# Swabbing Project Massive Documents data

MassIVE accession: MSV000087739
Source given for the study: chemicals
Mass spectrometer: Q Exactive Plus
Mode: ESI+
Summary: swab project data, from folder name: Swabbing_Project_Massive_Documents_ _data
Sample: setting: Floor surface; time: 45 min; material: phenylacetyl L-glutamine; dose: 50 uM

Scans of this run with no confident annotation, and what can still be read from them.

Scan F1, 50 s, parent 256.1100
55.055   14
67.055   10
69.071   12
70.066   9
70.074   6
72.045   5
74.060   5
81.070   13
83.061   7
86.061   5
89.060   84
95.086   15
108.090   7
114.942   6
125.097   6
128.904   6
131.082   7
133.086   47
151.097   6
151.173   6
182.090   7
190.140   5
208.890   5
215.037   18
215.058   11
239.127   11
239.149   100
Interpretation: Reads as iron adduct ion (FeC10H25O2Na+). A better scan would help confirm this.

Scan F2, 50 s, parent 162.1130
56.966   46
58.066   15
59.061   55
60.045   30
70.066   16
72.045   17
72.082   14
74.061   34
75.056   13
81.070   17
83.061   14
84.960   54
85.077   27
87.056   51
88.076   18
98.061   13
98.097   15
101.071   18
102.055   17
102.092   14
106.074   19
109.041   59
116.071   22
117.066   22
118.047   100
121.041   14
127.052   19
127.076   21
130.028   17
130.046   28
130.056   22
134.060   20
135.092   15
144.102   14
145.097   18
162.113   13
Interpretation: Best ion formula, uncertain: C7H16NO3+. Much of the strong signal is not assigned to this ion.

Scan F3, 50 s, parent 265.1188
55.055   42 <C4H7+>
57.071   30 <C4H9+>
67.055   65 <C5H7+>
69.071   34 <C5H9+>
71.050   39 <C4H7O+>
79.055   37 <C6H7+ (piece *c1ccccc1)>
81.070   89 <C6H9+>
85.066   42 <C5H9O+>
91.055   38 <C7H7+ benzyl/tropylium>
93.070   83 <C7H9+ (piece *Cc1ccccc1)>
95.049   80 <C6H7O+>
95.086   87 <C7H11+>
97.065   35 <C6H9O+>
98.976   48
99.045   100 <C5H7O2+>
105.070   61 <C8H9+>
107.086   50 <C8H11+>
109.065   62 <C7H9O+>
109.102   32 <C8H13+>
119.086   66 <C9H11+>
121.065   39 <C8H9O+ (piece *C(=O)Cc1ccccc1)>
121.102   42 <C9H13+>
123.044   49 <C7H7O2+>
123.081   39 <C8H11O+>
131.086   36 <C10H11+>
133.101   32 <C10H13+>
135.081   79 <C9H11O+>
137.060   32 <C8H9O2+>
137.097   35 <C9H13O+>
145.065   35 <C10H9O+>
145.102   32 <C11H13+>
159.117   33 <C12H15+>
173.060   34 <C11H9O2+ loss of C2H8N2O2>
187.113   41
205.123   39
247.133   77
Interpretation: Likely Phenylacetylglutamine, NC(=O)CCC(NC(=O)Cc1ccccc1)C(=O)O (C13H16N2O4, [M+H]+). Class: Carboxylic acids and derivatives. A better scan would help confirm this.
Possible structures for C13H16N2O4 [M+H]+ (probability): Phenylacetylglutamine, NC(=O)CCC(NC(=O)Cc1ccccc1)C(=O)O, p=75% | NC(=O)CCC(NC(=O)C=CC1C=CC=C1)C(=O)O (in silico), p=3% | not listed, p=22%

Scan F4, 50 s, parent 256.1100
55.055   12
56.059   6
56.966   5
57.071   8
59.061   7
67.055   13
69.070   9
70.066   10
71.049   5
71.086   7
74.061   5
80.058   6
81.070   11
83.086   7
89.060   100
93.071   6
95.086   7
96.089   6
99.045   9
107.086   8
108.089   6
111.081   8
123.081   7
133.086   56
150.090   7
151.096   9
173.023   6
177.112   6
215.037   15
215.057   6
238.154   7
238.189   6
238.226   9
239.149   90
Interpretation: Reads as iron adduct ion (FeC10H25O2Na+). A better scan would help confirm this.

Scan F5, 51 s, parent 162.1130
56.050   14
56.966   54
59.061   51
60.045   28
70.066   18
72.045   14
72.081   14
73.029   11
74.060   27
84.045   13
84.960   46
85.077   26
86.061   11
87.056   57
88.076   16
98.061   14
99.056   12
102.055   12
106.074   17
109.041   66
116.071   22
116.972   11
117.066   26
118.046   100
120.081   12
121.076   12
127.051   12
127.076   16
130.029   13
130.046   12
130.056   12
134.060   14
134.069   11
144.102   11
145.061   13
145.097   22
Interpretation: Best ion formula, uncertain: C7H16NO3+. Much of the strong signal is not assigned to this ion.

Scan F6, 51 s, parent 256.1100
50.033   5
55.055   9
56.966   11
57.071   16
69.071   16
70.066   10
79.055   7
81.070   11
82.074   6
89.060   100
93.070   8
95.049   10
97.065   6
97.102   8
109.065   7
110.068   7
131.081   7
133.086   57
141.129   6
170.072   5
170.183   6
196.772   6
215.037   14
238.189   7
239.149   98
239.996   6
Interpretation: Reads as iron adduct ion (FeC10H25O2Na+). A better scan would help confirm this.

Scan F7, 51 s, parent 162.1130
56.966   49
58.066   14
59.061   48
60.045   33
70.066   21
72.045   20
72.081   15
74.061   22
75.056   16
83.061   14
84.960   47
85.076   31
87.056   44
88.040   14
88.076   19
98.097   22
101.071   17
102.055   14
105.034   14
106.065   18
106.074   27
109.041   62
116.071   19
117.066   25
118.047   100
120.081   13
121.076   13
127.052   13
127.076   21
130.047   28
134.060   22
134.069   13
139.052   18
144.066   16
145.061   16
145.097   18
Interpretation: Best ion formula, uncertain: C7H16NO3+. Much of the strong signal is not assigned to this ion.

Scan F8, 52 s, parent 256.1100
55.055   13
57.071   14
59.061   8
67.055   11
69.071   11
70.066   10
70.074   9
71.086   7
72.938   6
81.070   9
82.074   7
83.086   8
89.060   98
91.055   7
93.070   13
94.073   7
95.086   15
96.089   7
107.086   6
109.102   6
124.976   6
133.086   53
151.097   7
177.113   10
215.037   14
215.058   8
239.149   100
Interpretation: Reads as iron adduct ion (FeC10H25O2Na+). A better scan would help confirm this.

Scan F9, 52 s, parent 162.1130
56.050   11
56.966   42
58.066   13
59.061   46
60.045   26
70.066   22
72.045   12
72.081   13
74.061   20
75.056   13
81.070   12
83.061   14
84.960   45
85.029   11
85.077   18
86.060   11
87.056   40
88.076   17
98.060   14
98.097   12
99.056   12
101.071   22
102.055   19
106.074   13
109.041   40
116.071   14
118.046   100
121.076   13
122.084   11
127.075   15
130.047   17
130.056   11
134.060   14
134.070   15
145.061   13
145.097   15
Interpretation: Best ion formula, uncertain: C7H16NO3+. Much of the strong signal is not assigned to this ion.

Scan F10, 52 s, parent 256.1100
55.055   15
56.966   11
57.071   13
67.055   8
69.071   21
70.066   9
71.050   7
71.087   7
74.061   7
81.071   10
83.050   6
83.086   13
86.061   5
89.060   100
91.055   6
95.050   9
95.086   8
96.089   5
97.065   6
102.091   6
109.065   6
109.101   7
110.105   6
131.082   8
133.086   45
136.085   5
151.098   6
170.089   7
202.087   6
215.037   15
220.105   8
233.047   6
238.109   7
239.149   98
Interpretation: Reads as iron adduct ion (FeC10H25O2Na+). A better scan would help confirm this.

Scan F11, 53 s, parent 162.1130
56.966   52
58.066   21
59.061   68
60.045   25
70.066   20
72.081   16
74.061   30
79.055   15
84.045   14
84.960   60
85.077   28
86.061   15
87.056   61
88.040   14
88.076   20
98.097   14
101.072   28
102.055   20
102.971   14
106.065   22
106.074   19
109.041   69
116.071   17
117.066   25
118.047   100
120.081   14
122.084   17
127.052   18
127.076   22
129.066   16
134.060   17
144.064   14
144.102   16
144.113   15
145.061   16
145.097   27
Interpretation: Best ion formula, uncertain: C7H16NO3+. Much of the strong signal is not assigned to this ion.

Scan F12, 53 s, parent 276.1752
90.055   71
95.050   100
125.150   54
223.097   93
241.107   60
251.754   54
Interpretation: Likely metal adduct ion.

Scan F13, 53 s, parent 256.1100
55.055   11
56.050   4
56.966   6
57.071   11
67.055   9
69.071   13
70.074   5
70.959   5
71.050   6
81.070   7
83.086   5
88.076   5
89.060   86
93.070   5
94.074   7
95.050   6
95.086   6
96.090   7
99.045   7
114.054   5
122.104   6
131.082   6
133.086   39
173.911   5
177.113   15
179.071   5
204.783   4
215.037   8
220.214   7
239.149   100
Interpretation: Reads as iron adduct ion (FeC10H25O2Na+). A better scan would help confirm this.

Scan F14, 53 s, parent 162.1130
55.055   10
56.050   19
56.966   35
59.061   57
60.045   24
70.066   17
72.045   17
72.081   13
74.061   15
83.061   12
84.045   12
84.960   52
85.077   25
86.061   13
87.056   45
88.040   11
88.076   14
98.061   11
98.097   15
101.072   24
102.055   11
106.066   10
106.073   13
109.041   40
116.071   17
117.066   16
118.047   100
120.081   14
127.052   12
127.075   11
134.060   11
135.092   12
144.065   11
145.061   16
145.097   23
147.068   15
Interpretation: Best ion formula, uncertain: C7H16NO3+. Much of the strong signal is not assigned to this ion.

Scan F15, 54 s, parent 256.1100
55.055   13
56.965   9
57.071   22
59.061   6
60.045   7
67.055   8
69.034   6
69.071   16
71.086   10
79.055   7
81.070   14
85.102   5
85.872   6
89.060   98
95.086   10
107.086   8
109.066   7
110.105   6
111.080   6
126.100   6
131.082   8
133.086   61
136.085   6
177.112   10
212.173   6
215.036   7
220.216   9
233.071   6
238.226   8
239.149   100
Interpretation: Reads as iron adduct ion (FeC10H25O2Na+). A better scan would help confirm this.

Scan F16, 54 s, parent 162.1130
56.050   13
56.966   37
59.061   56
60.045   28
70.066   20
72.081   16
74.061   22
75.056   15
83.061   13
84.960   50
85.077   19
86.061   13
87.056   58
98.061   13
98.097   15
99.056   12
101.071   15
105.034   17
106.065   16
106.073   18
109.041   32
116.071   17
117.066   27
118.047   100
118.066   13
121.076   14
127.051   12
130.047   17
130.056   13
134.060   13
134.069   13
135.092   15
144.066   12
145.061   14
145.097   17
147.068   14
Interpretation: Best ion formula, uncertain: C7H16NO3+. Much of the strong signal is not assigned to this ion.
